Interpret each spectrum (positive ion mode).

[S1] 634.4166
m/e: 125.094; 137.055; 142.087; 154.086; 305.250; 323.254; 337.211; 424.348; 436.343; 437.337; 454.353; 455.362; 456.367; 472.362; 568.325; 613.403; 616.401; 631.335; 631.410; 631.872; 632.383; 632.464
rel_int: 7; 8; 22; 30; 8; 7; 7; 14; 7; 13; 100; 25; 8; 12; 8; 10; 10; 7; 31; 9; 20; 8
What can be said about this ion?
Precursor loses C6H10O5 to 472.362, C6H12O6 to 454.353. Low-mass fragments fit 154.086 C8H12NO2+. No formula scored well. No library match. Elutes at 5.9 min.

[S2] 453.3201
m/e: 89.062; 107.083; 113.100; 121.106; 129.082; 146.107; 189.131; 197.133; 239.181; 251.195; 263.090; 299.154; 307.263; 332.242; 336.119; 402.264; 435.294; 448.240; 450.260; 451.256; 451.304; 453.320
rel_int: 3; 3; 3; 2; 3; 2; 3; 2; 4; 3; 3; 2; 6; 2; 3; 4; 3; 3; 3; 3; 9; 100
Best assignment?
Ion formula probably C24H46NaO6+. A better scan would help confirm this. Elutes at 5.9 min.

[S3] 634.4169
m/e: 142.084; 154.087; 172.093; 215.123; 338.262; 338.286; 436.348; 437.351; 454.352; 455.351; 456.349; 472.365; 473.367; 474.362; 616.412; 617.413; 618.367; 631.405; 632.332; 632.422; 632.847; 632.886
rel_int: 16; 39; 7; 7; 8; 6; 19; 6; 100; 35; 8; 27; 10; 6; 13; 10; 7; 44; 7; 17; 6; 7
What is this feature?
Precursor loses C6H10O5 to 472.365, C6H12O6 to 454.352. No formula scored well. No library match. Elutes at 5.8 min.

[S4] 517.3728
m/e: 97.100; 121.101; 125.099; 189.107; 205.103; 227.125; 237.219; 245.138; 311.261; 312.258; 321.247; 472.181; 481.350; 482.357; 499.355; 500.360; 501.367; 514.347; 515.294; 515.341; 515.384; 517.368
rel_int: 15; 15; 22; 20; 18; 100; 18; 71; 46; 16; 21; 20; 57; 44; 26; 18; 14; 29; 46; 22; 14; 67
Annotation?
Precursor loses 2 H2O to 481.350. Low-mass fragments fit 121.101 C9H13+. No formula scored well. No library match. Elutes at 6.0 min.

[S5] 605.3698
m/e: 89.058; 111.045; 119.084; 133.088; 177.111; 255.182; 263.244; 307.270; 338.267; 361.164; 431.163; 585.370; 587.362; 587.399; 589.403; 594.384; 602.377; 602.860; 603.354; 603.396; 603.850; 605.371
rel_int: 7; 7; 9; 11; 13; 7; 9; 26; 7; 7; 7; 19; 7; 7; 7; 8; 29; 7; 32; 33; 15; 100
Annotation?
Ion formula probably C34H53O9+. A better scan would help confirm this. Elutes at 5.8 min.

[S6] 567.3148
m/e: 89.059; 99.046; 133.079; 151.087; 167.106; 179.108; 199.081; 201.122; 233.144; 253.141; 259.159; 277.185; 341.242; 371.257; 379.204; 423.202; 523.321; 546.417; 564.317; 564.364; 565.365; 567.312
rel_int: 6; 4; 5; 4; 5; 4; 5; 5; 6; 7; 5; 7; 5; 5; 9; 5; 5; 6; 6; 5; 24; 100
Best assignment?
Ion formula C28H48NaO10+; adduct and structure open. This ion alone may not settle the call. Elutes at 6.0 min.

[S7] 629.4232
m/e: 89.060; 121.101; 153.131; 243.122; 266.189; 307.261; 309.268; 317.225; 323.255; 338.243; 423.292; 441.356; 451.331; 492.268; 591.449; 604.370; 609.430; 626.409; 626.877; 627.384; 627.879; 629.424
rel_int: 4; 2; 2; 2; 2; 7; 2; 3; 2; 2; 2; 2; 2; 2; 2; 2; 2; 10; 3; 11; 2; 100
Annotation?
Ion formula probably C32H62NaO10+. The call may need more than this one scan. Elutes at 6.0 min.

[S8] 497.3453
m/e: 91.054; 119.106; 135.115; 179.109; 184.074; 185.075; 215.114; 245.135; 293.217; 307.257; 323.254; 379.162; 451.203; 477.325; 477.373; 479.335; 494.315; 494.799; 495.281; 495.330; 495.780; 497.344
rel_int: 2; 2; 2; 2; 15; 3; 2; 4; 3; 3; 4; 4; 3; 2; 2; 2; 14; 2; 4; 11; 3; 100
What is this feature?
Precursor loses H2O to 479.335. Low-mass fragments fit 119.106 C6H15O2+, 91.054 C7H7+. Possible markers: 91.054 (benzyl or tropylium). No formula scored well. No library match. Elutes at 5.9 min.

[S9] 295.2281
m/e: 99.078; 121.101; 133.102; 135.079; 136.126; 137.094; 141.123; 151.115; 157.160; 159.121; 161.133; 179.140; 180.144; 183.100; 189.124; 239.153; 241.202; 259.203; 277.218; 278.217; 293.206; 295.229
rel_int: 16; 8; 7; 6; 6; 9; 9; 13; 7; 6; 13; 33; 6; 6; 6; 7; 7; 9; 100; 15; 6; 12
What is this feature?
Ion formula C18H31O3+; adduct and structure open. A better scan would help confirm this. Elutes at 5.9 min.

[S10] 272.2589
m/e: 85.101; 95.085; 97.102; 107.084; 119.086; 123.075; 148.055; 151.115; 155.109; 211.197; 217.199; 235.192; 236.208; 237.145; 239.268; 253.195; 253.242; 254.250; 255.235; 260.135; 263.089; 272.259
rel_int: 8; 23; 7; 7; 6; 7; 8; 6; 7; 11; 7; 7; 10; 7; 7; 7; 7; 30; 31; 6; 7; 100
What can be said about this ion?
Ion formula C16H34NO2+; adduct and structure open. Elutes at 5.9 min.

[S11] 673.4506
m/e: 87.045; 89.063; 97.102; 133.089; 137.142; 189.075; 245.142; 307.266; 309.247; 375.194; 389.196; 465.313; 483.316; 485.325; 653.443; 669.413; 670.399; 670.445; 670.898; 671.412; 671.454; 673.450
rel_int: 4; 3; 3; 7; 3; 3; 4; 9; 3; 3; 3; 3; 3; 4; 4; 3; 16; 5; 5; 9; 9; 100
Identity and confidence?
Ion formula probably C34H66NaO11+. The call may need more than this one scan. Elutes at 6.0 min.

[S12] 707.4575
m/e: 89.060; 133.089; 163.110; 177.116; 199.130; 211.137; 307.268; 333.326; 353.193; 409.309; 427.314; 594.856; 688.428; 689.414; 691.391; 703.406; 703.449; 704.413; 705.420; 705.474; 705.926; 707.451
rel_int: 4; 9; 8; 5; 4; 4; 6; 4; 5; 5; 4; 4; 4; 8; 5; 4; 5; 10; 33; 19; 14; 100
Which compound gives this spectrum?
Ion formula probably C34H68NaO13+. A better scan would help confirm this. Elutes at 6.1 min.

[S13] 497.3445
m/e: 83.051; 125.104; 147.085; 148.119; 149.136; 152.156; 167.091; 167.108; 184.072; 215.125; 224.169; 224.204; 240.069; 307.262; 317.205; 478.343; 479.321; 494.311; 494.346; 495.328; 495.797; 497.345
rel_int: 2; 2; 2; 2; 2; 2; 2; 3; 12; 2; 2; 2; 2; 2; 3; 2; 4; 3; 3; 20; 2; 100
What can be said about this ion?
No formula scored well. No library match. Elutes at 5.9 min.

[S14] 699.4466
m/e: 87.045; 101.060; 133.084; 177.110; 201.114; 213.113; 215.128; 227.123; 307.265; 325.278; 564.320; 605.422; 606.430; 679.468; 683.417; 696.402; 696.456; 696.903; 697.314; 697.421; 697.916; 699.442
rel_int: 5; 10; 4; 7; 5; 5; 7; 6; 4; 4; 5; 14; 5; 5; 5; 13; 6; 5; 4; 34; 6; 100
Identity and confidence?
Low-mass fragments fit 101.060 C5H9O2+, 87.045 C4H7O2+. No formula scored well. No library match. Elutes at 5.8 min.

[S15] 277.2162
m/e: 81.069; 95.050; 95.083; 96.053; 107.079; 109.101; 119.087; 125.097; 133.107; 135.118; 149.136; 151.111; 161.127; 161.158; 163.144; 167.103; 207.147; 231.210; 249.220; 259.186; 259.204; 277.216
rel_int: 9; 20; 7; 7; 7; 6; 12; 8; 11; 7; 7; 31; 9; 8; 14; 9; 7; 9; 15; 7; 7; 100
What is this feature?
Ion formula C18H29O2+; adduct and structure open. Elutes at 5.9 min.

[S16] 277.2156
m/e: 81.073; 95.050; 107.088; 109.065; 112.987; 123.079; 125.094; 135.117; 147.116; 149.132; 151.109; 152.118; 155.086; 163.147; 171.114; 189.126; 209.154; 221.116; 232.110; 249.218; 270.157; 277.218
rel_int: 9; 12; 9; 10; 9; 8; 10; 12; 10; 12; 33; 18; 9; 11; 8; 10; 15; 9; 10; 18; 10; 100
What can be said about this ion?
Low-mass fragments fit 149.132 C11H17+, 147.116 C11H15+, 135.117 C10H15+, 109.065 C7H9O+. No formula scored well. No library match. Elutes at 5.9 min.

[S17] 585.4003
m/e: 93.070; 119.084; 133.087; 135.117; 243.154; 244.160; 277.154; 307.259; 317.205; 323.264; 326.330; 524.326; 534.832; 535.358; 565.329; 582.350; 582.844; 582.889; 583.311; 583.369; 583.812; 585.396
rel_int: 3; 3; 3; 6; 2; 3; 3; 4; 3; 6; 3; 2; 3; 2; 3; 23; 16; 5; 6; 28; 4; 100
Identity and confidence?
Low-mass fragments fit 135.117 C10H15+, 93.070 C7H9+. No formula scored well. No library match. Elutes at 5.9 min.

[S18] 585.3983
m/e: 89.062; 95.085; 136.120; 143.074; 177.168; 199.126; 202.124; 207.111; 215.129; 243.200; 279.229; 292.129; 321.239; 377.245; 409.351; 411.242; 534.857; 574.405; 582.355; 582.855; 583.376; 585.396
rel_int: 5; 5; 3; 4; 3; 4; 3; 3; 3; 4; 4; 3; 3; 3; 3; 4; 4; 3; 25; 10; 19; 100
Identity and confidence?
Low-mass fragments fit 95.085 C7H11+. No formula scored well. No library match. Elutes at 6.0 min.

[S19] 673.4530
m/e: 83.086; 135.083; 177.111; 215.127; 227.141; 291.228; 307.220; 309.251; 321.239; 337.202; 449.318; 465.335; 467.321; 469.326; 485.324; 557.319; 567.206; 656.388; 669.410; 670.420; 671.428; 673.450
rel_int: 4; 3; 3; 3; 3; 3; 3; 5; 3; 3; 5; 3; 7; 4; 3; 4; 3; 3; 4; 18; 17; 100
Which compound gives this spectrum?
No formula scored well. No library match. Elutes at 6.0 min.

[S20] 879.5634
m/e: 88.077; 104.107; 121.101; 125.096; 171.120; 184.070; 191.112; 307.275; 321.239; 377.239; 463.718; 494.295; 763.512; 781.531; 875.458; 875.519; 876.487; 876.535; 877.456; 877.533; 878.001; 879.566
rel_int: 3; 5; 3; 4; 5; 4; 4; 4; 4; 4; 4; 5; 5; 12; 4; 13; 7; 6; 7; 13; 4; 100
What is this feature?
Low-mass fragments fit 125.096 C8H13O+, 121.101 C9H13+, 104.107 C5H14NO+. Possible markers: 104.107 (choline). No formula scored well. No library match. Elutes at 5.8 min.

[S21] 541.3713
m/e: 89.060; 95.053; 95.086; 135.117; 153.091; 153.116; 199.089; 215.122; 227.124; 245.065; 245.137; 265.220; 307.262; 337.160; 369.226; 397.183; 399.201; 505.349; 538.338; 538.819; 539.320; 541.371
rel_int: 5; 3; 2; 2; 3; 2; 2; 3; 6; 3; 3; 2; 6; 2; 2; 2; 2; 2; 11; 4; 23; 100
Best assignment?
Precursor loses 2 H2O to 505.349. Low-mass fragments fit 135.117 C10H15+, 89.060 C4H9O2+. Possible markers: 89.060 (polyethylene glycol unit). No formula scored well. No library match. Elutes at 5.9 min.

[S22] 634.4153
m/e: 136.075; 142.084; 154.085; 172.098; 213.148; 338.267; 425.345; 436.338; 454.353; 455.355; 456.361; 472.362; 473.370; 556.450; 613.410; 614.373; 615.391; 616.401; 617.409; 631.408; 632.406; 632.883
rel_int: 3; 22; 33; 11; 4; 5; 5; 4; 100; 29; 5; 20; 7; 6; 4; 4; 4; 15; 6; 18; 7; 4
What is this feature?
Ion formula probably C31H57N5NaO7+. This ion alone may not settle the call. Estimated probability 0.52. Elutes at 5.8 min.
Fragment ions: 142.084 C5H13NNaO2+ | 338.267 C18H37NNaO3+ | 425.345 C21H46N4NaO3+ | 472.362 C25H47N5NaO2+ loss of C6H10O5 | 616.401 C31H55N5NaO6+ loss of H2O
